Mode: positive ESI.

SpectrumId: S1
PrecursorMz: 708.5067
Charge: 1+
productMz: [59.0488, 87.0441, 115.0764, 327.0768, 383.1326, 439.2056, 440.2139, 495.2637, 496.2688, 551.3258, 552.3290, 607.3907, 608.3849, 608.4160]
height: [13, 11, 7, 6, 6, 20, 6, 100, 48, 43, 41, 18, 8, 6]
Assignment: Low-mass fragments fit 115.0764 C6H11O2+, 87.0441 C4H7O2+, 59.0488 C3H7O+. tR 5.3 min.

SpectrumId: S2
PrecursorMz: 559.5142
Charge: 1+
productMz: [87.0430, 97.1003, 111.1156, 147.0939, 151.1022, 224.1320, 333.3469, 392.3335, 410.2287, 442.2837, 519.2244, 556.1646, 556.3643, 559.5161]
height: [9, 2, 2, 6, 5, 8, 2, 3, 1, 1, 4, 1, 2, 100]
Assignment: Low-mass fragments fit 111.1156 C8H15+, 97.1003 C7H13+, 87.0430 C4H7O2+. tR 5.2 min.

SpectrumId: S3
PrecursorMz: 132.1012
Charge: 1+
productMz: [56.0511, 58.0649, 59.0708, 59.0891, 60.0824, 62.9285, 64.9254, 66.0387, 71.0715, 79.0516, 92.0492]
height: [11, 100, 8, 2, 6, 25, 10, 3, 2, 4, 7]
annotation: [null, "C3H8N+ (C3H6O2 lost)", null, null, null, null, null, null, null, null, null]
Assignment: Ion C6H14NO2+, likely [M+H]+ of C6H13NO2; structure open. This scan alone may not settle the call. tR 5.2 min.
Chance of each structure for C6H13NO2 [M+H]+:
- Alanine betaine, CC(C(=O)[O-])[N+](C)(C)C, p=17%
- other, p=83%

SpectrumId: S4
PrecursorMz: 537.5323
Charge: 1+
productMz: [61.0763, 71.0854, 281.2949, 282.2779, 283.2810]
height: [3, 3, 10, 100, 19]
annotation: [null, null, "C18H37N2+", "C18H36NO+", null]
Assignment: [M+H]+ of C34H68N2O2; a weak lead is N-[2-(hexadecanoylamino)ethyl]hexadecanamide, CCCCCCCCCCCCCCCC(=O)NCCNC(=O)CCCCCCCCCCCCCCC or something close to it. Likely class: Fatty Acyls. tR 5.1 min.
Chance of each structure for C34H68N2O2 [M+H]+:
- N-[2-(hexadecanoylamino)ethyl]hexadecanamide, CCCCCCCCCCCCCCCC(=O)NCCNC(=O)CCCCCCCCCCCCCCC, p=67%
- other, p=33%

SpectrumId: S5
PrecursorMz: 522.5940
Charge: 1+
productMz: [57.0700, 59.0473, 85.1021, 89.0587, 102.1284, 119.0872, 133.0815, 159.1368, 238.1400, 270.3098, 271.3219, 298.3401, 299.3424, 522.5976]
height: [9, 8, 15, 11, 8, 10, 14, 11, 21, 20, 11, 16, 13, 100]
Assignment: Tentative composition C36H76N+. This scan alone may not settle the call. tR 5.5 min.

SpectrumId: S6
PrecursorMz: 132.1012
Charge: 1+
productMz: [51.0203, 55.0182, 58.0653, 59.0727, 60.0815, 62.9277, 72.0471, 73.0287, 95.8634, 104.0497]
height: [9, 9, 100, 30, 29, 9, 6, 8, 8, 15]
annotation: [null, "C3H3O+ (C3H11NO lost)", "C3H8N+ dimethyliminium", null, "C3H10N+ protonated trimethylamine", null, null, "C3H5O2+ (C3H9N lost)", null, null]
Assignment: Likely Beta-alanine betaine, C[N+](C)(C)CCC(=O)[O-] or a close isomer (C6H13NO2, [M+H]+). Likely class: Organonitrogen compounds. tR 5.8 min.
Chance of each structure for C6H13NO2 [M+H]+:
- Beta-alanine betaine, C[N+](C)(C)CCC(=O)[O-], p=74%
- other, p=26%

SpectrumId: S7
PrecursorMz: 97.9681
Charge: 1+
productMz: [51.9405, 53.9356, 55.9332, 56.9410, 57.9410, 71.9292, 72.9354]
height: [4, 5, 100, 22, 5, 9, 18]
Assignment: Likely inorganic or metal-containing ion. tR 6.1 min.

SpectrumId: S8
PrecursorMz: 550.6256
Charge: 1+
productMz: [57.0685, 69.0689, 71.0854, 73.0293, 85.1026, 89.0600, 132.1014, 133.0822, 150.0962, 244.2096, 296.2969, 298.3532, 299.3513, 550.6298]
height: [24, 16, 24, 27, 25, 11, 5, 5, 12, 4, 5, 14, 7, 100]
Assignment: Tentative composition C38H80N+. tR 5.9 min.

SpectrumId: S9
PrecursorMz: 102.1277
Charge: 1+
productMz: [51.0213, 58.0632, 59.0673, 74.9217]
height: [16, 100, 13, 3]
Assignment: Composition C6H16N+; not identified further. This scan alone may not settle the call. Much of the strong signal is not assigned to this ion. tR 5.5 min.

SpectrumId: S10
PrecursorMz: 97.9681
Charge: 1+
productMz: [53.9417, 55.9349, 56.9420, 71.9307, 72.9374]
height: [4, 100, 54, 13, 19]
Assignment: Likely inorganic or metal-containing ion. tR 6.1 min.

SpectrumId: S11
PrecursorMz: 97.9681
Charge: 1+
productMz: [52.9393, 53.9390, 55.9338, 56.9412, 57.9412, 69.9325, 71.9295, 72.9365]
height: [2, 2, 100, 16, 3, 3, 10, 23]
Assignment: Likely inorganic or metal-containing ion. tR 6.1 min.

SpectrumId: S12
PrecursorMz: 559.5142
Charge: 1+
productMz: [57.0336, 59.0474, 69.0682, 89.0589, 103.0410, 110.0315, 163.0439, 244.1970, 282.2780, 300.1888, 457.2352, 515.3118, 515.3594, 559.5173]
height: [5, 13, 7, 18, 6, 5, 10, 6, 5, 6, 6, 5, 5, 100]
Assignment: Composition C34H68N2NaO2+; not identified further. Another ion of the same compound would help confirm this. tR 5.3 min.

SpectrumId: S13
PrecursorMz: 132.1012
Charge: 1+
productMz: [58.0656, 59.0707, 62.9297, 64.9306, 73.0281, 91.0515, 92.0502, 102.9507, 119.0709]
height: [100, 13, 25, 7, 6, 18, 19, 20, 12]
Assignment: Composition C6H14NO2+; not identified further. This scan alone may not settle the call. Much of the strong signal is not assigned to this ion. tR 5.4 min.

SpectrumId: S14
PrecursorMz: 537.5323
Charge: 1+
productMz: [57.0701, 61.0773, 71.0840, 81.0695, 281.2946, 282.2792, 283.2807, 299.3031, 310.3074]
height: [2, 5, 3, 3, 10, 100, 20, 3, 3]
annotation: [null, "C2H9N2+", null, null, "C18H37N2+", "C18H36NO+", null, null, null]
Assignment: [M+H]+ of C34H68N2O2; a weak lead is N-[2-(hexadecanoylamino)ethyl]hexadecanamide, CCCCCCCCCCCCCCCC(=O)NCCNC(=O)CCCCCCCCCCCCCCC or something close to it. tR 5.1 min.
Chance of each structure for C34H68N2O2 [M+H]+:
- N-[2-(hexadecanoylamino)ethyl]hexadecanamide, CCCCCCCCCCCCCCCC(=O)NCCNC(=O)CCCCCCCCCCCCCCC, p=50%
- other, p=50%

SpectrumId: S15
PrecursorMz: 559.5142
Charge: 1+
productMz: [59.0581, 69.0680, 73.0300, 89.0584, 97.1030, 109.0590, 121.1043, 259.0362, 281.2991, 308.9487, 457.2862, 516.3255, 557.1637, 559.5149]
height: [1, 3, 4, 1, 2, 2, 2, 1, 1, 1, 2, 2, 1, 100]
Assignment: Composition C34H68N2NaO2+; not identified further. Another ion of the same compound would help confirm this. tR 5.1 min.

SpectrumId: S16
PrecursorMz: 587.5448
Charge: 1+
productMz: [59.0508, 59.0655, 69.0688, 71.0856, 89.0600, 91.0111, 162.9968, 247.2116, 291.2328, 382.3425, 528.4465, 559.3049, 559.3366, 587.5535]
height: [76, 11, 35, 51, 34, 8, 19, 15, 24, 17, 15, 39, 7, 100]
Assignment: Low-mass fragments fit 89.0600 C4H9O2+, 71.0856 C5H11+, 69.0688 C5H9+. Commonly read as 89.0600 (polyethylene glycol unit), though other structures fit. tR 5.8 min.

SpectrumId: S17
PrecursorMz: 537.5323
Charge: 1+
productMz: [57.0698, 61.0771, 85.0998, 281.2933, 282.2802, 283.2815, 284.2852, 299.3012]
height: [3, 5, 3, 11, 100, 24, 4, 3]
annotation: [null, "C2H9N2+", null, "C18H37N2+", "C18H36NO+", null, null, null]
Assignment: [M+H]+ of C34H68N2O2; a weak lead is N-[2-(hexadecanoylamino)ethyl]hexadecanamide, CCCCCCCCCCCCCCCC(=O)NCCNC(=O)CCCCCCCCCCCCCCC or something close to it. tR 5.1 min.
Chance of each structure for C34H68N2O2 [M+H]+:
- N-[2-(hexadecanoylamino)ethyl]hexadecanamide, CCCCCCCCCCCCCCCC(=O)NCCNC(=O)CCCCCCCCCCCCCCC, p=51%
- other, p=49%

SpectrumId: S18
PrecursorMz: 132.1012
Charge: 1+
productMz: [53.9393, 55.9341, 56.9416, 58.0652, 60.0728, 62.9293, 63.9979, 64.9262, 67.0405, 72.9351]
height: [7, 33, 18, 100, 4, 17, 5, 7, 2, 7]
annotation: [null, null, null, "C3H8N+ (C3H6O2 lost)", null, null, null, null, null, null]
Assignment: Ion C6H14NO2+, likely [M+H]+ of C6H13NO2; structure open. Likely class: Carboxylic acids and derivatives. tR 6.1 min.

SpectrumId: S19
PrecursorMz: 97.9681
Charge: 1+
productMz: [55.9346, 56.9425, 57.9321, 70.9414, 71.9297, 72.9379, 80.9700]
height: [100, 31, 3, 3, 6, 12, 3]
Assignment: Likely inorganic or metal-containing ion. tR 6.2 min.

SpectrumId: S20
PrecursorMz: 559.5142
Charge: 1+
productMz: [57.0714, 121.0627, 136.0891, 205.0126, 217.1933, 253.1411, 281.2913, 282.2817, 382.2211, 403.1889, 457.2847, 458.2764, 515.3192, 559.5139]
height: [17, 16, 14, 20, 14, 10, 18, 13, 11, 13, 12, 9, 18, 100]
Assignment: Tentative composition C34H68N2NaO2+. Another ion of the same compound would help confirm this. tR 5.5 min.

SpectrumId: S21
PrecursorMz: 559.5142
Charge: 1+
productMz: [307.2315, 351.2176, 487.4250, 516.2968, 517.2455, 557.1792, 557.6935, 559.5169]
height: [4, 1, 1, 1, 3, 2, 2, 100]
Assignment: Composition C34H68N2NaO2+; not identified further. Another ion of the same compound would help confirm this. tR 5.1 min.

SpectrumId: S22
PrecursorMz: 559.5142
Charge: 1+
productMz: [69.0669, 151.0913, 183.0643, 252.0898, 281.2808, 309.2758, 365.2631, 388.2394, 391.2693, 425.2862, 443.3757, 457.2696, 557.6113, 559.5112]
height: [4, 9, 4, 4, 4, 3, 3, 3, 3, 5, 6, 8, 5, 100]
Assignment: Composition C34H68N2NaO2+; not identified further. Another ion of the same compound would help confirm this. tR 5.2 min.

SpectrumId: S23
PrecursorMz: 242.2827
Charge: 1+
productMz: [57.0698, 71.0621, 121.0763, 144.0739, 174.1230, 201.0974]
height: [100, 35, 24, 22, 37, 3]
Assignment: Composition C16H36N+; not identified further. Much of the strong signal is not assigned to this ion. tR 5.5 min.

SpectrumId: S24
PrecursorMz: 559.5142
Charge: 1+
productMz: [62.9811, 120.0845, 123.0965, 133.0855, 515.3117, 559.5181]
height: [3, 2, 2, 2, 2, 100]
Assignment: Composition C34H68N2NaO2+; not identified further. Another ion of the same compound would help confirm this. tR 5.1 min.

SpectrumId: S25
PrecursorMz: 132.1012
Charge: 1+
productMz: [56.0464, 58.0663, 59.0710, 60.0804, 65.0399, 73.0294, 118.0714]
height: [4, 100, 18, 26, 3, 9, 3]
annotation: [null, "C3H8N+ dimethyliminium", null, "C3H10N+ protonated trimethylamine", null, "C3H5O2+ (C3H9N lost)", null]
Assignment: Likely Beta-alanine betaine, C[N+](C)(C)CCC(=O)[O-] or a close isomer (C6H13NO2, [M+H]+). Likely class: Organonitrogen compounds. tR 6.0 min.
Chance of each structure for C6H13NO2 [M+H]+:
- Beta-alanine betaine, C[N+](C)(C)CCC(=O)[O-], p=76%
- other, p=24%

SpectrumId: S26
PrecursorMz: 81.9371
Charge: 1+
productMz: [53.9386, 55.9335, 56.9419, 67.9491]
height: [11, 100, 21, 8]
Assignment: Likely inorganic or metal-containing ion. tR 6.2 min.

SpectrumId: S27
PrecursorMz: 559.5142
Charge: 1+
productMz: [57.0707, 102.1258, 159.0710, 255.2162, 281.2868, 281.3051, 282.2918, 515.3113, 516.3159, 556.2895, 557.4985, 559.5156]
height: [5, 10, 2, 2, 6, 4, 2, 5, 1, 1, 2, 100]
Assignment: Composition C34H68N2NaO2+; not identified further. Another ion of the same compound would help confirm this. tR 5.1 min.

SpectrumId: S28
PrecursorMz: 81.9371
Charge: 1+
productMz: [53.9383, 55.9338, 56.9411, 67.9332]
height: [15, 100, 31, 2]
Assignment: Likely inorganic or metal-containing ion. tR 6.2 min.

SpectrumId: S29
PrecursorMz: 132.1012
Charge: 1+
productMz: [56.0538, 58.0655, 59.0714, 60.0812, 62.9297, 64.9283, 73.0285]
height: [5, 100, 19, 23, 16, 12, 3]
annotation: [null, "C3H8N+ dimethyliminium", null, "C3H10N+ protonated trimethylamine", null, null, null]
Assignment: Likely Beta-alanine betaine, C[N+](C)(C)CCC(=O)[O-] or a close isomer (C6H13NO2, [M+H]+). Likely class: Organonitrogen compounds. tR 5.2 min.
Chance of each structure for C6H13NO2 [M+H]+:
- Beta-alanine betaine, C[N+](C)(C)CCC(=O)[O-], p=74%
- other, p=26%

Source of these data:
Organism listed for the study: Marine sponges, algae and tunicates
Study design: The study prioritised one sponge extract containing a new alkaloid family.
Material: marine sponge n-BuOH extract
Extract: n-BuOH partition of EtOH extract
Method: UPLC-QTOF MS/MS, Agilent 6545
Study: Marine Specimens Lab
